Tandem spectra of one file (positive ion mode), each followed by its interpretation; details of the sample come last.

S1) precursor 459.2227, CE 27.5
mass: 55.0550, rel: 15, ann: C4H7+
mass: 67.0550, rel: 29, ann: C5H7+
mass: 69.0343, rel: 12, ann: C4H5O+
mass: 69.0706, rel: 12, ann: C5H9+
mass: 79.0550, rel: 11, ann: C6H7+
mass: 81.0705, rel: 26, ann: C6H9+
mass: 83.0498, rel: 15, ann: C5H7O+
mass: 85.0289, rel: 9, ann: C4H5O2+
mass: 91.0549, rel: 15, ann: C7H7+
mass: 93.0706, rel: 18, ann: C7H9+
mass: 95.0861, rel: 30, ann: C7H11+
mass: 105.0704, rel: 13, ann: C8H9+
mass: 107.0497, rel: 8, ann: C7H7O+
mass: 107.0860, rel: 25, ann: C8H11+
mass: 109.0655, rel: 8, ann: C7H9O+
mass: 109.1016, rel: 100, ann: C8H13+
mass: 119.0858, rel: 38, ann: C9H11+
mass: 121.1017, rel: 18, ann: C9H13+
mass: 123.0804, rel: 16, ann: C8H11O+
mass: 129.0701, rel: 16, ann: C10H9+
mass: 131.0859, rel: 19, ann: C10H11+
mass: 133.1014, rel: 22, ann: C10H13+
mass: 135.1169, rel: 93, ann: C10H15+
mass: 137.0961, rel: 18, ann: C9H13O+
mass: 144.0571, rel: 13, ann: C10H8O+•
mass: 145.0649, rel: 9, ann: C10H9O+
mass: 151.1485, rel: 12, ann: C11H19+
mass: 157.0647, rel: 8, ann: C11H9O+
mass: 159.0808, rel: 28, ann: C11H11O+
mass: 167.0703, rel: 84, ann: C9H11O3+
mass: 175.1483, rel: 41, ann: C13H19+
mass: 187.0749, rel: 16, ann: C12H11O2+
mass: 193.1588, rel: 47, ann: C13H21O+
mass: 204.0784, rel: 9
mass: 211.1692, rel: 90, ann: C13H23O2+
mass: 249.1124, rel: 69, ann: C14H17O4+
What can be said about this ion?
Tentatively CC1=CC(=O)CC(C)(C)C1CCC(C)OC1OC(COC(=O)CC(=O)O)C(O)C(O)C1O or a related isomer (C22H34O10, [M+H]+).
Chance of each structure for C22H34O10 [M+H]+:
  CC1=CC(=O)CC(C)(C)C1CCC(C)OC1OC(COC(=O)CC(=O)O)C(O)C(O)C1O: 64%
  other: 36%

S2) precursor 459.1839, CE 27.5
mass: 69.8862, rel: 2
mass: 70.0659, rel: 2
mass: 72.0816, rel: 2
mass: 84.0814, rel: 1
mass: 86.0971, rel: 3
mass: 91.0548, rel: 2, ann: C7H7+
mass: 120.0811, rel: 1
mass: 147.0446, rel: 2, ann: C9H7O2+
mass: 211.1303, rel: 5, ann: C10H20NaO3+
mass: 227.0538, rel: 1
mass: 297.0377, rel: 2
mass: 373.1825, rel: 9, ann: C16H30NaO8+ (C3H2O3 lost)
mass: 397.1828, rel: 3, ann: C18H30NaO8+ (CH2O3 lost)
mass: 415.1936, rel: 34, ann: C18H32NaO9+ (CO2 lost)
mass: 441.1729, rel: 3, ann: C19H30NaO10+ (H2O lost)
mass: 459.1836, rel: 100, ann: precursor
Best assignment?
C19H32NaO11+; most likely C19H32O11 as [M+Na]+. No structure assigned.

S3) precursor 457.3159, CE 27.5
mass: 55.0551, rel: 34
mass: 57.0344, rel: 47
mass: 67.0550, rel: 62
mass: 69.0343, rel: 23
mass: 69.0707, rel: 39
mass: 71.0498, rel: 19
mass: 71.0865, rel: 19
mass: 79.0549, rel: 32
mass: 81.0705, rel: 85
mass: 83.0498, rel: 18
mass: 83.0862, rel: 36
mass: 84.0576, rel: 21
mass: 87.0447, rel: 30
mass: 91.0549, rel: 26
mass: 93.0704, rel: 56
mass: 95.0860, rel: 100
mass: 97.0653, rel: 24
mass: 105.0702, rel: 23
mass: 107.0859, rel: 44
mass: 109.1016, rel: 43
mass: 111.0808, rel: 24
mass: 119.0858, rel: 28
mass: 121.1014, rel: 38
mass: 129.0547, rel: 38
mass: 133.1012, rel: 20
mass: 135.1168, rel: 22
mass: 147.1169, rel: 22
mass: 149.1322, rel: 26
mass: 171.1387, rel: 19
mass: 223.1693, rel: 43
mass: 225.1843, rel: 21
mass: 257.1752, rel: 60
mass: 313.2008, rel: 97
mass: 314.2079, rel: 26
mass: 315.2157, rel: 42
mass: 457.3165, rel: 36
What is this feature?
Small ions: 149.1322 C11H17+, 147.1169 C11H15+, 135.1168 C10H15+, 133.1012 C10H13+, 129.0547 C6H9O3+, 121.1014 C9H13+, 119.0858 C9H11+, 111.0808 C7H11O+, 109.1016 C8H13+, 107.0859 C8H11+, 105.0702 C8H9+, 97.0653 C6H9O+, 95.0860 C7H11+, 93.0704 C7H9+. Formula: undetermined. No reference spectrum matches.

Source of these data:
Study organism: Albizia julibrissin
Acquired on: Q Exactive
Dataset: Reference metabolome of Albizia julibrissin, several tissues, redundant spectra removed
